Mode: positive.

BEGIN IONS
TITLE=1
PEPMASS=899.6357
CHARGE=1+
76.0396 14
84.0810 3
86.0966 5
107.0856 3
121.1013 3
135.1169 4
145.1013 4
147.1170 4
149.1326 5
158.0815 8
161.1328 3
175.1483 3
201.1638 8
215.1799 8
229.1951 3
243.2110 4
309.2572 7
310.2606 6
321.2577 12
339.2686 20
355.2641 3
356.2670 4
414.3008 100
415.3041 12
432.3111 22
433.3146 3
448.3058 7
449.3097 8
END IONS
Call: The ion is C52H87N2O10+. A better scan would help confirm this. (p = 0.98). It comes off at 246 s.
Annotated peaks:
76.0396 C2H6NO2+
86.0966 C5H12N+
145.1013 C11H13+
149.1326 C11H17+
158.0815 C7H12NO3+
201.1638 C15H21+
215.1799 C16H23+
309.2572 C23H33+
321.2577 C24H33+
339.2686 C24H35O+
414.3008 C26H40NO3+
432.3111 C26H42NO4+
448.3058 C26H42NO5+
449.3097 C23H45O8+
Structure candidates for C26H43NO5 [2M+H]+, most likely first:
glycodeoxycholic acid, CC(CCC(=O)NCC(=O)O)C1CCC2C3CCC4CC(O)CCC4(C)C3CC(O)C12C 0.30
Glycoursodeoxycholic acid, CC(CCC(=O)NCC(=O)O)C1CCC2C3C(O)CC4CC(O)CCC4(C)C3CCC12C 0.26
Glycohyodeoxycholic acid, CC(CCC(=O)NCC(=O)O)C1CCC2C3CC(O)C4CC(O)CCC4(C)C3CCC12C 0.04
something else 0.40

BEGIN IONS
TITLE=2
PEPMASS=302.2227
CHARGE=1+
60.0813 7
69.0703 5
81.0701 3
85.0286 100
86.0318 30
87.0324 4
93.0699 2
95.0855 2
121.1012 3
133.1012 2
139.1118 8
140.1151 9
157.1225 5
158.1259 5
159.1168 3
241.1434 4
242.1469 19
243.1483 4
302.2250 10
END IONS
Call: Small ions: 85.0286 C4H5O2+, 69.0703 C5H9+, 60.0813 C3H10N+. Possible markers: 85.0286 (the acylcarnitine marker). Formula: undetermined. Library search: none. It comes off at 205 s.

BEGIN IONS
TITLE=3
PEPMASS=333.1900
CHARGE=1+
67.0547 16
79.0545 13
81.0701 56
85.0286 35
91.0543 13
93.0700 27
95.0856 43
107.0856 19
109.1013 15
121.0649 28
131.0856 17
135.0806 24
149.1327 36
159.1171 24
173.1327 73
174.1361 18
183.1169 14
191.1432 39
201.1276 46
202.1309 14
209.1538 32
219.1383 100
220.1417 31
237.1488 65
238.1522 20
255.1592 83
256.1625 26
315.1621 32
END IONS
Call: Small ions: 173.1327 C13H17+, 159.1171 C12H15+, 149.1327 C11H17+, 131.0856 C10H11+, 109.1013 C8H13+, 107.0856 C8H11+, 95.0856 C7H11+, 93.0700 C7H9+, 91.0543 C7H7+, 85.0286 C4H5O2+, 81.0701 C6H9+, 79.0545 C6H7+, 67.0547 C5H7+. Candidate ion formulas, none certain: C16H29O7+ (84% of fragment height). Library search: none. It comes off at 196 s.

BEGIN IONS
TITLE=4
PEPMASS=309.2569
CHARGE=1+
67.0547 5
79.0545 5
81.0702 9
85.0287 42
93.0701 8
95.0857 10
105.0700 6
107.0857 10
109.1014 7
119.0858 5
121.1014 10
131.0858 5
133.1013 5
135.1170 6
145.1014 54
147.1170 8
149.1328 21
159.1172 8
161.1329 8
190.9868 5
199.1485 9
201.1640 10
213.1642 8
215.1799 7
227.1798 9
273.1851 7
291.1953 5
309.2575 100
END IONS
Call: Best ion formula, uncertain: C23H33+. The call may need more than this one scan. (p = 0.62). It comes off at 250 s.
Annotated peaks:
67.0547 C5H7+
79.0545 C6H7+
81.0702 C6H9+
93.0701 C7H9+
95.0857 C7H11+
105.0700 C8H9+
107.0857 C8H11+
109.1014 C8H13+
119.0858 C9H11+
121.1014 C9H13+
131.0858 C10H11+
133.1013 C10H13+
135.1170 C10H15+
145.1014 C11H13+
147.1170 C11H15+
149.1328 C11H17+
159.1172 C12H15+
161.1329 C12H17+
199.1485 C15H19+
201.1640 C15H21+
213.1642 C16H21+
215.1799 C16H23+
227.1798 C17H23+
309.2575 precursor

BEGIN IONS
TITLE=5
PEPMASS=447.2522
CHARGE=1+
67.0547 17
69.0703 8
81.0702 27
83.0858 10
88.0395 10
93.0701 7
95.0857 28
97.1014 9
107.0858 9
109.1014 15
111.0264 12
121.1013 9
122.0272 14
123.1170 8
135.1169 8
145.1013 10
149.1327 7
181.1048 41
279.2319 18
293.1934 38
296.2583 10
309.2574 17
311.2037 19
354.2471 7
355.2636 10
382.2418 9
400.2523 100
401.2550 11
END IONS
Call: Ion C21H39N2O6S+, likely [M+H]+ of C21H38N2O6S; structure open. (p = 0.77). It comes off at 259 s.
Annotated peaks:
67.0547 C5H7+
69.0703 C5H9+
81.0702 C6H9+
83.0858 C6H11+
88.0395 C3H6NO2+
93.0701 C7H9+
95.0857 C7H11+
97.1014 C7H13+
107.0858 C8H11+
109.1014 C8H13+
111.0264 C6H7S+
121.1013 C9H13+
122.0272 C3H8NO2S+
123.1170 C9H15+
135.1169 C10H15+
145.1013 C11H13+
149.1327 C11H17+
181.1048 C11H17S+
279.2319 C18H31O2+
293.1934 C18H29OS+
296.2583 C18H34NO2+
311.2037 C18H31O2S+
354.2471 C20H36NO2S+
Structure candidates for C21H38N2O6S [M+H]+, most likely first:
10-cys-9-nitro-octadecenoic acid, CCCCCCC=CC(SCC(N)C(=O)O)C(CCCCCCCC(=O)O)[N+](=O)[O-] 0.15
12-cys-9-nitro-octadecenoic acid, CCCCCCC(CC=C(CCCCCCCC(=O)O)[N+](=O)[O-])SCC(N)C(=O)O 0.09
9-Cys-12-nitro-octadecenoic acid, CCCCCCC(=CCC(CCCCCCCC(=O)O)SCC(N)C(=O)O)[N+](=O)[O-] 0.07
11-cys-12-nitro-octadecenoic acid, CCCCCCC(C(C=CCCCCCCCC(=O)O)SCC(N)C(=O)O)[N+](=O)[O-] 0.05
something else 0.64

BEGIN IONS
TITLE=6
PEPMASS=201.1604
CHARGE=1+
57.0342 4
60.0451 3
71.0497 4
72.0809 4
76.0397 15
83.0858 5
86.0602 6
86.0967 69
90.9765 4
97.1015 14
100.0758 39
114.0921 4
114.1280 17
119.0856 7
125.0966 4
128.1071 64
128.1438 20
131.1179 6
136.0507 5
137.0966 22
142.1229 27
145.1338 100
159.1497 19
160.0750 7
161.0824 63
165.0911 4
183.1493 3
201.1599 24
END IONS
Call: Ion C10H21N2O2+, likely [M+H]+ of C10H20N2O2; structure open. Likely class: Carboxylic acids and derivatives. (p = 0.90). It comes off at 369 s.
Annotated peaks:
57.0342 C3H5O+
72.0809 C4H10N+
76.0397 C2H6NO2+
83.0858 C6H11+
86.0602 C4H8NO+
86.0967 C5H12N+
97.1015 C7H13+
100.0758 C5H10NO+
114.0921 C6H12NO+
114.1280 C7H16N+
119.0856 C9H11+
128.1071 C7H14NO+
128.1438 C8H18N+
131.1179 C6H15N2O+
137.0966 C9H13O+
142.1229 C8H16NO+
145.1338 C7H17N2O+
159.1497 C8H19N2O+
201.1599 precursor
Structure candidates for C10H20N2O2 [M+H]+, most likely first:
CCC(=O)NCCCCCNC(C)=O (in silico) 0.14
N-[4-(propanoylamino)butyl]propanamide, CCC(=O)NCCCCNC(=O)CC 0.05
something else 0.81

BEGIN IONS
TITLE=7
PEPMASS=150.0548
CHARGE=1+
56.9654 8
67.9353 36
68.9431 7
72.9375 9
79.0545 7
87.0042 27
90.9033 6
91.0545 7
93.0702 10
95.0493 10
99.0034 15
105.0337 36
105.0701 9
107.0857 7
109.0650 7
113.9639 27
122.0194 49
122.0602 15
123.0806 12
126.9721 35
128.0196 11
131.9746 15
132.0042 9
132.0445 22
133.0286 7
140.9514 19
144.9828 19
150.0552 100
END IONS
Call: The ion is C8H8NO2+. Much of the strong signal is not assigned to this ion. It comes off at 481 s.

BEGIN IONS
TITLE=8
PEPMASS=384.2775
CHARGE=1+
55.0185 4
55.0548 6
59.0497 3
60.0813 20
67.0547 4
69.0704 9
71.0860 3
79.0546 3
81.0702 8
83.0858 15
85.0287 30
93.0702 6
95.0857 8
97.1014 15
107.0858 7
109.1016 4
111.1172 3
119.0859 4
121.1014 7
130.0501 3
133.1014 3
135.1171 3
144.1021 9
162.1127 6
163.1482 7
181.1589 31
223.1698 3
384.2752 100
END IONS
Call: Best ion formula, uncertain: C21H38NO5+. (p = 0.78). It comes off at 278 s.
Annotated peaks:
55.0185 C3H3O+
55.0548 C4H7+
59.0497 C3H7O+
60.0813 C3H10N+
67.0547 C5H7+
69.0704 C5H9+
71.0860 C5H11+
79.0546 C6H7+
81.0702 C6H9+
83.0858 C6H11+
85.0287 C4H5O2+
93.0702 C7H9+
95.0857 C7H11+
97.1014 C7H13+
107.0858 C8H11+
109.1016 C8H13+
111.1172 C8H15+
119.0859 C9H11+
121.1014 C9H13+
130.0501 C5H8NO3+
133.1014 C10H13+
135.1171 C10H15+
144.1021 C7H14NO2+
162.1127 C7H16NO3+
163.1482 C12H19+
181.1589 C12H21O+
223.1698 C14H23O2+
384.2752 precursor

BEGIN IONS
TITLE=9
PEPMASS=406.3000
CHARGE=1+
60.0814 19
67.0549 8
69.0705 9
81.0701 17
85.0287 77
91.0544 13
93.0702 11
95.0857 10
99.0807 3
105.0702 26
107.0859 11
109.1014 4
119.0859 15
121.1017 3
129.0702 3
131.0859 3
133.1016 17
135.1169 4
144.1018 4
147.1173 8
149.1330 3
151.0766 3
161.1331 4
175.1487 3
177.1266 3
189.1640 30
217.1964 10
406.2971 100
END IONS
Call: Small ions: 161.1331 C12H17+, 147.1173 C11H15+, 133.1016 C10H13+, 119.0859 C9H11+, 109.1014 C8H13+, 107.0859 C8H11+, 105.0702 C8H9+, 95.0857 C7H11+, 93.0702 C7H9+, 91.0544 C7H7+, 85.0287 C4H5O2+, 81.0701 C6H9+, 69.0705 C5H9+, 67.0549 C5H7+, 60.0814 C3H10N+. Possible markers: 91.0544 (benzyl or tropylium), 85.0287 (the acylcarnitine marker). Candidate ion formulas, none certain: C21H44NO4S+ (100% of fragment height). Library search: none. It comes off at 295 s.

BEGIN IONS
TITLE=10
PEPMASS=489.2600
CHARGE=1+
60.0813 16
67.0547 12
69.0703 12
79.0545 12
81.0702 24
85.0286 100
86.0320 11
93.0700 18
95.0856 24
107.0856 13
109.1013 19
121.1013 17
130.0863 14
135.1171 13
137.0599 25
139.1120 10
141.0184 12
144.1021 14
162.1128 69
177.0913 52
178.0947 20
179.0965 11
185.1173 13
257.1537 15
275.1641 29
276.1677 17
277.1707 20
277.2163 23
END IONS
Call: Small ions: 135.1171 C10H15+, 121.1013 C9H13+, 109.1013 C8H13+, 107.0856 C8H11+, 95.0856 C7H11+, 93.0700 C7H9+, 85.0286 C4H5O2+, 81.0702 C6H9+, 79.0545 C6H7+, 69.0703 C5H9+, 67.0547 C5H7+, 60.0813 C3H10N+. Possible markers: 85.0286 (the acylcarnitine marker). Candidate ion formulas, none certain: C26H37N2O7+ (100% of fragment height). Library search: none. It comes off at 210 s.

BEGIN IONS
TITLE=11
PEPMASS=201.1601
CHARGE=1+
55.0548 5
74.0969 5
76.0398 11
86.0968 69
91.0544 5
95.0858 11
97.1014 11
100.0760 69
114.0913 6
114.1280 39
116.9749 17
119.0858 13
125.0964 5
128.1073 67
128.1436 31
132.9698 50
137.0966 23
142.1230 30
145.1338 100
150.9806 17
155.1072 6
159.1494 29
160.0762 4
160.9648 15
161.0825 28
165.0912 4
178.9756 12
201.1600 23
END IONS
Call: Ion C10H21N2O2+, likely [M+H]+ of C10H20N2O2; structure open. (p = 0.88). It comes off at 345 s.
Annotated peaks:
55.0548 C4H7+
74.0969 C4H12N+
76.0398 C2H6NO2+
86.0968 C5H12N+
91.0544 C7H7+
95.0858 C7H11+
97.1014 C7H13+
100.0760 C5H10NO+
114.0913 C6H12NO+
114.1280 C7H16N+
119.0858 C9H11+
125.0964 C8H13O+
128.1073 C7H14NO+
128.1436 C8H18N+
137.0966 C9H13O+
142.1230 C8H16NO+
145.1338 C7H17N2O+
155.1072 C9H15O2+
159.1494 C8H19N2O+
201.1600 precursor

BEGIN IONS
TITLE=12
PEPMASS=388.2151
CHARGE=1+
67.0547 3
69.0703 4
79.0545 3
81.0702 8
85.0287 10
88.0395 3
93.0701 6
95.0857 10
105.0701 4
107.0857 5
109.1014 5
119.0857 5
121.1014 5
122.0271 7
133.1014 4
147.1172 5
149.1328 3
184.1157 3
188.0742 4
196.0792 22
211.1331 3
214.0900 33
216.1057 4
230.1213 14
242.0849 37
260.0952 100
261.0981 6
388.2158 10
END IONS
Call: Candidate ion formulas, none certain: C19H34NO5S+ (96% of fragment height). If right, neutral C19H33NO5S, [M+H]+. If C19H34NO5S+: fragments: 260.0952 C11H18NO4S+, 242.0849 C11H16NO3S+, 230.1213 C11H20NO2S+, 216.1057 C10H18NO2S+, 214.0900 C10H16NO2S+, 196.0792 C10H14NOS+, 147.1172 C11H15+, 122.0271 C3H8NO2S+, 121.1014 C9H13+, 119.0857 C9H11+, 109.1014 C8H13+, 107.0857 C8H11+, 105.0701 C8H9+, 95.0857 C7H11+, 93.0701 C7H9+, 85.0287 C4H5O2+, 81.0702 C6H9+, 69.0703 C5H9+. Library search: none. It comes off at 220 s.

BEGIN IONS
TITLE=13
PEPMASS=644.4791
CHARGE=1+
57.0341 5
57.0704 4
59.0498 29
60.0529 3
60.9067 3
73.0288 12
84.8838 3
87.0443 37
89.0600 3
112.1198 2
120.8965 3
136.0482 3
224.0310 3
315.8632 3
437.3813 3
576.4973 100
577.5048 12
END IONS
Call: Small ions: 87.0443 C4H7O2+, 73.0288 C3H5O2+, 59.0498 C3H7O+, 57.0341 C3H5O+. Formula: undetermined. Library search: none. It comes off at 436 s.

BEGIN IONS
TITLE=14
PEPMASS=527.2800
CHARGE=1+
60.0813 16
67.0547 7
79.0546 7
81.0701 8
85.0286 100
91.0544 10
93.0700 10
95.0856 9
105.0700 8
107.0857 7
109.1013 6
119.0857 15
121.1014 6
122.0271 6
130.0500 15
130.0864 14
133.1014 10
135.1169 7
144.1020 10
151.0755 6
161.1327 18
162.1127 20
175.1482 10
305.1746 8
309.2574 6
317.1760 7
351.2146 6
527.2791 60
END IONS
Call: Small ions: 161.1327 C12H17+, 135.1169 C10H15+, 133.1014 C10H13+, 130.0500 C5H8NO3+, 121.1014 C9H13+, 119.0857 C9H11+, 109.1013 C8H13+, 107.0857 C8H11+, 105.0700 C8H9+, 95.0856 C7H11+, 93.0700 C7H9+, 91.0544 C7H7+, 85.0286 C4H5O2+, 81.0701 C6H9+, 79.0546 C6H7+, 67.0547 C5H7+, 60.0813 C3H10N+. Possible markers: 85.0286 (the acylcarnitine marker). Candidate ion formulas, none certain: C26H43N2O7S+ (100% of fragment height). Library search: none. It comes off at 232 s.

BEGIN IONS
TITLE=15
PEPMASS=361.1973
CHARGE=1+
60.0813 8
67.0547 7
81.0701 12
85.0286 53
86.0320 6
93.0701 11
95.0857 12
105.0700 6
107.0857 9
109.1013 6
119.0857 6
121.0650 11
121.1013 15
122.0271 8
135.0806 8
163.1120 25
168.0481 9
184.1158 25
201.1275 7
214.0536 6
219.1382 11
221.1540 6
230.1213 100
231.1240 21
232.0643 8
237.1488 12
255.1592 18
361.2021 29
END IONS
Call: Best ion formula, uncertain: C19H30NaO5+. This ion alone may not settle the call. (p = 0.67). It comes off at 201 s.
Annotated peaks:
67.0547 C5H7+
81.0701 C6H9+
85.0286 C4H5O2+
93.0701 C7H9+
95.0857 C7H11+
105.0700 C8H9+
107.0857 C8H11+
109.1013 C8H13+
119.0857 C9H11+
121.0650 C8H9O+
121.1013 C9H13+
135.0806 C9H11O+
163.1120 C11H15O+
201.1275 C14H17O+
219.1382 C14H19O2+
221.1540 C14H21O2+
237.1488 C14H21O3+
255.1592 C14H23O4+
361.2021 precursor

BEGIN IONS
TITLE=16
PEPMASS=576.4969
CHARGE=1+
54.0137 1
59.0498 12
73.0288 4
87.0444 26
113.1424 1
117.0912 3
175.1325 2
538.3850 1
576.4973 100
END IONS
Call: Best ion formula, uncertain: C36H66NO4+. A better scan would help confirm this. (p = 0.58). It comes off at 397 s.
Annotated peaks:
59.0498 C3H7O+
73.0288 C3H5O2+
87.0444 C4H7O2+
117.0912 C6H13O2+
175.1325 C9H19O3+
576.4973 precursor

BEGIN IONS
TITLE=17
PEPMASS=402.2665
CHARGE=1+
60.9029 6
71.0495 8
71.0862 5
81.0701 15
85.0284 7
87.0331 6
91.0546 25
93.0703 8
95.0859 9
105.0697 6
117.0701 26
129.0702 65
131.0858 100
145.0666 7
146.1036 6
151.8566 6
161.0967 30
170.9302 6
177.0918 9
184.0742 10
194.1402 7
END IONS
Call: Small ions: 131.0858 C10H11+, 129.0702 C10H9+, 117.0701 C9H9+, 105.0697 C8H9+, 95.0859 C7H11+, 93.0703 C7H9+, 91.0546 C7H7+, 85.0284 C4H5O2+, 81.0701 C6H9+, 71.0495 C4H7O+. Possible markers: 91.0546 (benzyl or tropylium). Candidate ion formulas, none certain: C24H36NO4+ (77% of fragment height). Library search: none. It comes off at 310 s.

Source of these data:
Source: Homo sapiens
MS platform: Q Exactive
Extract: methanol
Clinical group: healthy
Material: urine
Method: C18 positive ESI, Q Exactive
Data set: Amerindians UrbanizationGradient
Accession: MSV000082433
